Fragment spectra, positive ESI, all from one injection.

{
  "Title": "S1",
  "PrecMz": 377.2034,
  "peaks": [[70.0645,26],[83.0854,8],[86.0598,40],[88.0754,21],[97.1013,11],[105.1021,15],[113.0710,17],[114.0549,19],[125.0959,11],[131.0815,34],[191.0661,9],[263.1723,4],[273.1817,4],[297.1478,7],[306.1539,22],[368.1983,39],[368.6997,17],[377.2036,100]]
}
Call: Low-mass fragments fit 125.0959 C8H13O+, 114.0549 C5H8NO2+, 113.0710 C5H9N2O+, 105.1021 C4H13N2O+, 97.1013 C7H13+, 88.0754 C4H10NO+, 86.0598 C4H8NO+, 83.0854 C6H11+, 70.0645 C4H8N+. No confident formula. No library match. Elutes at 235 s.

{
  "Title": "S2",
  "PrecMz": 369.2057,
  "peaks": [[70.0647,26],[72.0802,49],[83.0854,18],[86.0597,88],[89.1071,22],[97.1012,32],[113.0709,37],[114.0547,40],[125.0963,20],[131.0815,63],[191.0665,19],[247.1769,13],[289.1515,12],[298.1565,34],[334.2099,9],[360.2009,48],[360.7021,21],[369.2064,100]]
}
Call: Low-mass fragments fit 125.0963 C8H13O+, 114.0547 C5H8NO2+, 113.0709 C5H9N2O+, 97.1012 C7H13+, 89.1071 C4H13N2+, 86.0597 C4H8NO+, 83.0854 C6H11+, 72.0802 C4H10N+, 70.0647 C4H8N+. No confident formula. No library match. Elutes at 239 s.

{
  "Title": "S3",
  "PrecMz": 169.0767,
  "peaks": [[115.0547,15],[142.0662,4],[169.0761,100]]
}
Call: Tentatively Norharman, c1ccc2c(c1)[nH]c1cnccc12 (C11H8N2, [M+H]+). Likely class: Indoles and derivatives. Estimated probability 0.54. Elutes at 208 s.
Annotated peaks: 169.0761 C11H9N2+ precursor; 115.0547 C9H7+ (loss of C2H2N2)
Structure candidates for C11H8N2 [M+H]+, most likely first: Norharman, c1ccc2c(c1)[nH]c1cnccc12: 54%; 5-Carboline, c1ccc2c(c1)[nH]c1ccncc12: 4%; not listed: 42%

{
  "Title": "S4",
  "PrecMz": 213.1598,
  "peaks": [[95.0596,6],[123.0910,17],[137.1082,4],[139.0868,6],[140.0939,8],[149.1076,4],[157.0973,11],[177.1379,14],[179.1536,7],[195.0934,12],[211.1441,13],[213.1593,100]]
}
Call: Likely formula C11H20N2O2 ([M+H]+, ion C11H21N2O2+). Estimated probability 0.83. Elutes at 263 s.
Annotated peaks: 213.1593 C11H21N2O2+ precursor; 177.1379 C11H17N2+ (loss of 2 H2O); 157.0973 C7H13N2O2+ (loss of C4H8); 149.1076 C9H13N2+ (loss of C2H8O2); 139.0868 C7H11N2O+ (loss of C4H10O); 123.0910 C7H11N2+ (loss of C4H10O2); 95.0596 C5H7N2+ (loss of C6H14O2)

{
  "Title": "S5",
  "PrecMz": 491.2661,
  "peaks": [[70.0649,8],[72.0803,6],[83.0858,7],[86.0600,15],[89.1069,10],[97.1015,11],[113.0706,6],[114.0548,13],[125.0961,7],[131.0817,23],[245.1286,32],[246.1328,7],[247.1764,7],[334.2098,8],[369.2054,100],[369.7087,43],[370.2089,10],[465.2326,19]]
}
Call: Low-mass fragments fit 125.0961 C8H13O+, 114.0548 C5H8NO2+, 113.0706 C5H9N2O+, 97.1015 C7H13+, 89.1069 C4H13N2+, 86.0600 C4H8NO+, 83.0858 C6H11+, 72.0803 C4H10N+, 70.0649 C4H8N+. No confident formula. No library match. Elutes at 243 s.

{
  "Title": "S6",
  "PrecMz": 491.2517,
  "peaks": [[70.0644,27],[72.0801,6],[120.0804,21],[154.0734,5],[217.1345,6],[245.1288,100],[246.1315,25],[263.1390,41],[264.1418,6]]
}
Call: Low-mass fragments fit 120.0804 C8H10N+, 72.0801 C4H10N+, 70.0644 C4H8N+. No confident formula. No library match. Elutes at 276 s.

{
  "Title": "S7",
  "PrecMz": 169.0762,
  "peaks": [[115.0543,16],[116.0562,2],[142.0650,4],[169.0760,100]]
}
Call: Tentatively Norharman, c1ccc2c(c1)[nH]c1cnccc12 (C11H8N2, [M+H]+). Likely class: Indoles and derivatives. Estimated probability 0.54. Elutes at 222 s.
Annotated peaks: 169.0760 C11H9N2+ precursor; 142.0650 C10H8N+ (loss of HCN); 115.0543 C9H7+ (loss of C2H2N2)
Structure candidates for C11H8N2 [M+H]+, most likely first: Norharman, c1ccc2c(c1)[nH]c1cnccc12: 54%; 5-Carboline, c1ccc2c(c1)[nH]c1ccncc12: 4%; not listed: 42%

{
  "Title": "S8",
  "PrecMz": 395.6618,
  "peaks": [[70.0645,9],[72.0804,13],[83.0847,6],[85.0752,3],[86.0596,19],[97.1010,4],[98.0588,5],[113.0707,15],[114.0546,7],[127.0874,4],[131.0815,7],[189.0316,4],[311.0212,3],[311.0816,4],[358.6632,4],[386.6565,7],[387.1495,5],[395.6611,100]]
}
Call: Low-mass fragments fit 114.0546 C5H8NO2+, 113.0707 C5H9N2O+, 97.1010 C7H13+, 86.0596 C4H8NO+, 85.0752 C4H9N2+, 83.0847 C6H11+, 72.0804 C4H10N+, 70.0645 C4H8N+. No confident formula. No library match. Elutes at 260 s.

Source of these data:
Organism: Burkholderia cenocepacia
Acquired on: impact II
Strain: K56-2
Method: positive mode, impact II
Medium: M9 minimal medium
Extract: ethyl acetate
Genotype: wild type
Project: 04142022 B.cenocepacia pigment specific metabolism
